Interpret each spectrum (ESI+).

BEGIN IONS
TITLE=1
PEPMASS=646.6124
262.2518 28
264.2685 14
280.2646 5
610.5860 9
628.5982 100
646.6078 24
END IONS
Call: Ion formula C42H80NO3+; adduct and structure open. A better scan would help confirm this. tR 8.2 min.

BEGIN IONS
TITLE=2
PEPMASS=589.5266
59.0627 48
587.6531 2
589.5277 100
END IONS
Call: Ion formula C37H69N2O3+; adduct and structure open. This ion alone may not settle the call. tR 8.4 min.

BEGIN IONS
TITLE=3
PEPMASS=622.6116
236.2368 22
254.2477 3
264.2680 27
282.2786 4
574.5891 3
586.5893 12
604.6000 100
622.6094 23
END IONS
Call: Tentatively the lipid Cer 40:1;O2 (C40H79NO3, [M+H]+). tR 8.6 min.

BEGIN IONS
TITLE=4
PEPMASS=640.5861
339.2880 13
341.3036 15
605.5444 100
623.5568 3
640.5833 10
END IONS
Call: Ion formula probably C39H78NO5+. This ion alone may not settle the call. tR 8.6 min.

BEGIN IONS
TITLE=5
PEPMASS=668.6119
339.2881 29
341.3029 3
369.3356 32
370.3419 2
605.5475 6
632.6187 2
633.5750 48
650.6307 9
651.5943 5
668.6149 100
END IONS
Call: Ion formula C41H82NO5+; adduct and structure open. tR 8.6 min.

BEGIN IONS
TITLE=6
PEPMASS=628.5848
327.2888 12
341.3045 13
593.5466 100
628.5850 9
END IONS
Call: Ion formula probably C38H78NO5+. This ion alone may not settle the call. tR 8.7 min.

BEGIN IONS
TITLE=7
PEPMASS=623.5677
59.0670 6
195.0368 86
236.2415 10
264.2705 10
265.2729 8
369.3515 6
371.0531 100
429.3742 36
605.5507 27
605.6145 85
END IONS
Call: Ion formula probably C41H76NaO2+. This ion alone may not settle the call. tR 9.0 min.

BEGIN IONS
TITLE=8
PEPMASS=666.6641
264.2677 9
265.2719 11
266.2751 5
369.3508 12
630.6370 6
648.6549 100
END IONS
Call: Ion formula C43H86NO3+; adduct and structure open. What was isolated is the M+2 isotope of that ion. tR 9.2 min.

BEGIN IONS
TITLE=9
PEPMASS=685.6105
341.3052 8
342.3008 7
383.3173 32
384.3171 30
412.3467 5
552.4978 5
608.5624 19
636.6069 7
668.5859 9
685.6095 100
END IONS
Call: Ion formula probably C41H82NO6+. What was isolated is the M+1 isotope of that ion. tR 9.3 min.

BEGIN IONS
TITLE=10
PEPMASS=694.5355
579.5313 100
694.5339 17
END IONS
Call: Ion formula probably C37H77NO8P+. A better scan would help confirm this. tR 9.3 min.

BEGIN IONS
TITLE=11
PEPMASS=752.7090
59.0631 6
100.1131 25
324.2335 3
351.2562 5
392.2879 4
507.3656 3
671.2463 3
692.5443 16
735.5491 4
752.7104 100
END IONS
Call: Ion formula probably C47H94NO5+. tR 9.4 min.

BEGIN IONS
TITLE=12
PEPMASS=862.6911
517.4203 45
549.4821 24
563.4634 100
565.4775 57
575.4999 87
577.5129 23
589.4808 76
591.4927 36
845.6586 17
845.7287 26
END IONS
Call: Ion formula probably C55H92NO6+. A better scan would help confirm this. tR 9.4 min.

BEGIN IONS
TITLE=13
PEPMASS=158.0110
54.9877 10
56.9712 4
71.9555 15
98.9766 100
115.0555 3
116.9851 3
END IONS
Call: Likely inorganic or metal-containing ion. tR 9.7 min.

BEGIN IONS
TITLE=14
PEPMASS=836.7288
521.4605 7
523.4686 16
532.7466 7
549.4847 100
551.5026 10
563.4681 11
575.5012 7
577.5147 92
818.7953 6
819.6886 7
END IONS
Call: Ion formula probably C51H98NO7+. This spectrum alone may not be enough to confirm it. tR 9.9 min.

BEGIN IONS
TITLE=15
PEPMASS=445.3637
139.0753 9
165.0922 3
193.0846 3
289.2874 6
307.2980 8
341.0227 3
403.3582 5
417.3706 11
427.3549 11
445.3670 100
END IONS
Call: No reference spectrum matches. Ranked ion formulas (unconfirmed): C27H50NaO3+, score 0.19. Precursor loses H2O to 427.3549, CO to 417.3706, C2H2O to 403.3582. tR 10.2 min.

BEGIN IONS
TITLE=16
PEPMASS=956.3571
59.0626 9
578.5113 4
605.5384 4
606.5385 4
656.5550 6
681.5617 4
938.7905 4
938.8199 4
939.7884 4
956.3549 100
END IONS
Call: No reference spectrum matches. No confident formula. tR 10.6 min.

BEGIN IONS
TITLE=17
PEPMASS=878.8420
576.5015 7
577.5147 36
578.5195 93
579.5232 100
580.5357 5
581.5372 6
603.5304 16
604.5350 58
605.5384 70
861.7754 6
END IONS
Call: Ion formula probably C56H112NO5+. tR 10.7 min.

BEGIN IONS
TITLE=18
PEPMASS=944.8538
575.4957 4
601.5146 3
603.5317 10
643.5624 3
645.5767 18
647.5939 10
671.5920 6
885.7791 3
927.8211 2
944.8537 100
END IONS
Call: Ion formula probably C60H112NO6+. What was isolated is the M+2 isotope of that ion. tR 11.1 min.

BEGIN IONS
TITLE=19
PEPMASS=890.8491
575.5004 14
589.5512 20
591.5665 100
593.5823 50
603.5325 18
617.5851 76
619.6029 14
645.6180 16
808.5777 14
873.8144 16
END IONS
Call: Ion formula probably C57H112NO5+. This ion alone may not settle the call. tR 11.3 min.

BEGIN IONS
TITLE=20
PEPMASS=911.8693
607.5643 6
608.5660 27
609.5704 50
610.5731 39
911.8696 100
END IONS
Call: Ion formula probably C56H115N2O6+. This ion alone may not settle the call. tR 11.3 min.

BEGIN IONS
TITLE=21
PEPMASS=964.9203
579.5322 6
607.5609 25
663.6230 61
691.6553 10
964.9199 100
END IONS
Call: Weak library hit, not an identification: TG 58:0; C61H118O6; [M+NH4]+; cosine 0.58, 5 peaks. No confident formula. tR 11.9 min.

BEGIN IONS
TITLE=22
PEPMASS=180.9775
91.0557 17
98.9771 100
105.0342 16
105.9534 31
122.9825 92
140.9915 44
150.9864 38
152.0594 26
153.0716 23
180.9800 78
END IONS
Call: Likely inorganic or metal-containing ion. tR 12.0 min.

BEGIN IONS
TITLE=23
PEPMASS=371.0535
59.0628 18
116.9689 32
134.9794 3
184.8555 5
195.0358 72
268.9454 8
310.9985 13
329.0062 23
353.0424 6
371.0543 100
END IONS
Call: Likely metal adduct ion. tR 12.0 min.

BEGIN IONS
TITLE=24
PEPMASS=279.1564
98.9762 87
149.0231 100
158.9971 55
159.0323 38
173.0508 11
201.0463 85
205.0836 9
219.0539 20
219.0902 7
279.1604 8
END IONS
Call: Likely calcium adduct ion: CaC10H27N2O4+. tR 12.1 min.

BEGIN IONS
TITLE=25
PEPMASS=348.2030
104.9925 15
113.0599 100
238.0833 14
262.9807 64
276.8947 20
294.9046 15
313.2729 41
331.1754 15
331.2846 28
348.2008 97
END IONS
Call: Tentatively Tetraethylene glycol dimethacrylate, C=C(C)C(=O)OCCOCCOCCOCCOC(=O)C(=C)C (C16H26O7, [M+NH4]+). tR 12.9 min.

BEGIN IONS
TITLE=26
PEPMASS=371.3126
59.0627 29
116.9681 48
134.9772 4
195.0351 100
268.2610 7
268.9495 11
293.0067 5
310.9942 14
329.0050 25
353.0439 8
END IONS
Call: Ion formula probably C22H43O4+. This spectrum alone may not be enough to confirm it. Some main peaks are unassigned, so the spectrum may be mixed. tR 12.9 min.

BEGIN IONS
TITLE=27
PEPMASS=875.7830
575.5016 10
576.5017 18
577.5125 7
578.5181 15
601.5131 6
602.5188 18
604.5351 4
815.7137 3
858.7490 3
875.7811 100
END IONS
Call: Ion formula probably C55H104NO6+. What was isolated is the M+1 isotope of that ion. tR 13.0 min.

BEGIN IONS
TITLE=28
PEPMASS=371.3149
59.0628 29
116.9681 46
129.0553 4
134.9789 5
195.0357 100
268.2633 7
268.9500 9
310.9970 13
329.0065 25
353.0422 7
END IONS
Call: Ion formula probably C22H43O4+. This spectrum alone may not be enough to confirm it. Some main peaks are unassigned, so the spectrum may be mixed. tR 13.4 min.

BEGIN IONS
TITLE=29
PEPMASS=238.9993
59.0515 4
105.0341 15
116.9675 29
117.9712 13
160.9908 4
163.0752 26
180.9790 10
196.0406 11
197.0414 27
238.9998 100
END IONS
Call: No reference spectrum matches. No confident formula. tR 14.3 min.

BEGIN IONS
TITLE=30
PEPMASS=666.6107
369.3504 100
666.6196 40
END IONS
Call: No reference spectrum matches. Ranked ion formulas (unconfirmed): C45H80NO2+, score 0.48. tR 14.5 min.

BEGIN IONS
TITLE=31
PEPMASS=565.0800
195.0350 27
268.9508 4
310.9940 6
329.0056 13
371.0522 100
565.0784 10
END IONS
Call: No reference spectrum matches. Ranked ion formulas (unconfirmed): C16H27N2O16P2+, score 0.29; C27H22N2O8PS+, score 0.13. tR 14.7 min.

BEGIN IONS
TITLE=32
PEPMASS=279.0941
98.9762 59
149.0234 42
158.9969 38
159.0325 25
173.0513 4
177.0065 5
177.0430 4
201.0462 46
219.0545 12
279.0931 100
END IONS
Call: Ion formula C18H16OP+; adduct and structure open. Some main peaks are unassigned, so the spectrum may be mixed. tR 14.9 min.

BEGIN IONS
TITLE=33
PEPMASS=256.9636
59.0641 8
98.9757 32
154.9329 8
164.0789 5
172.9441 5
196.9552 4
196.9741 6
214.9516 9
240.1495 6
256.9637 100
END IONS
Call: Likely inorganic or metal-containing ion. tR 16.3 min.

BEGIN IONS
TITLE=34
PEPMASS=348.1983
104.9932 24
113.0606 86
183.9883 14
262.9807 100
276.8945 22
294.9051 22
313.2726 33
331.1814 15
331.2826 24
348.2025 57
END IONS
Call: Ion formula probably C16H30NO7+. Some main peaks are unassigned, so the spectrum may be mixed. tR 17.6 min.

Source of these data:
Species: Homo sapiens
Study design: Fasted plasma from bipolar disorder patients and healthy controls was profiled by lipidomics after a 7-day diet journaling period. The aim is to find differences in lipid concentrations between bipolar and control subjects while correcting for diet, age, gender and medication.
This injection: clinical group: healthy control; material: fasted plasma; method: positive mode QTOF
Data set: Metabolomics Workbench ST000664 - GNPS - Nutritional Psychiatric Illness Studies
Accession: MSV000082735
